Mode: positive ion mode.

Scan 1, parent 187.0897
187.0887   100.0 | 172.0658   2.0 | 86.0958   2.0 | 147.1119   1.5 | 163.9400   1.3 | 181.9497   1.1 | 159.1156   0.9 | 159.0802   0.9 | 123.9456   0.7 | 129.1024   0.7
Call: Tentative composition C8H15N2OS+. RT = 1.0 min

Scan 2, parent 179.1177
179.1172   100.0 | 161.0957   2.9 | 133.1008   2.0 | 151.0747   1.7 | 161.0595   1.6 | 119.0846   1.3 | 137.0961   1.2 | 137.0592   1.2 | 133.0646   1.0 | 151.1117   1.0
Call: Tentative composition C10H15N2O+. RT = 1.6 min

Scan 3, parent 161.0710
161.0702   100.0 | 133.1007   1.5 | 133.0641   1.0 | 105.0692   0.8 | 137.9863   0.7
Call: Tentative composition C9H9N2O+. This spectrum alone may not be enough to confirm it. RT = 2.4 min

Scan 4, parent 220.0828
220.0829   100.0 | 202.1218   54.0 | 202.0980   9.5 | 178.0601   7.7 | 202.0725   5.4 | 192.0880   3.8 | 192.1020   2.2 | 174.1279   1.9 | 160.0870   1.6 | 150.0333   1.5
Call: Tentative composition C9H10N5O2+. This spectrum alone may not be enough to confirm it. RT = 2.8 min

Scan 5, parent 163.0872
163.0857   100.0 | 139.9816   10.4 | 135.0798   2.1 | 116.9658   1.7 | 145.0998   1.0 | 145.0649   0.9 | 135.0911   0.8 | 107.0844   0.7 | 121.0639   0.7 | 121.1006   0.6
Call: Tentative composition C9H11N2O+. RT = 2.8 min

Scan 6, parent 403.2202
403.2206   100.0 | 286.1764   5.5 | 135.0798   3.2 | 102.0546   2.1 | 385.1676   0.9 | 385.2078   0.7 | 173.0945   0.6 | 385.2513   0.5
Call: Mass differences fit H2O to 385.2078. Tentative formulas, best first: C20H32N2NaO5+, score 0.57. If right, neutral C20H32N2O5, [M+Na]+. If C20H32N2NaO5+: fragments: 385.2078 C20H30N2NaO4+, 286.1764 C16H25NNaO2+, 173.0945 C12H13O+, 135.0798 C9H11O+, 102.0546 C4H8NO2+. RT = 4.7 min

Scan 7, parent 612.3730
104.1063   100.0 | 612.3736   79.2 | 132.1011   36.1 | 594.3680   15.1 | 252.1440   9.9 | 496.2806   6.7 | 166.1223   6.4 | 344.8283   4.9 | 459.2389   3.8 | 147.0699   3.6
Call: Low-mass fragments fit 166.1223 C10H16NO+, 132.1011 C6H14NO2+, 104.1063 C5H14NO+. RT = 6.0 min

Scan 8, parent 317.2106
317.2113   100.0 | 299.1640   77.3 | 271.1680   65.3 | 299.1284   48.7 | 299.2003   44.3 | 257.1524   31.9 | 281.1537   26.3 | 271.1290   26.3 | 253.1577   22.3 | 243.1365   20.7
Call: Ion formula C20H29O3+; adduct and structure open. RT = 6.5 min

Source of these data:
Source given for the study: environmental samples
Mass spectrometer: LTQ Orbitrap Elite
Material: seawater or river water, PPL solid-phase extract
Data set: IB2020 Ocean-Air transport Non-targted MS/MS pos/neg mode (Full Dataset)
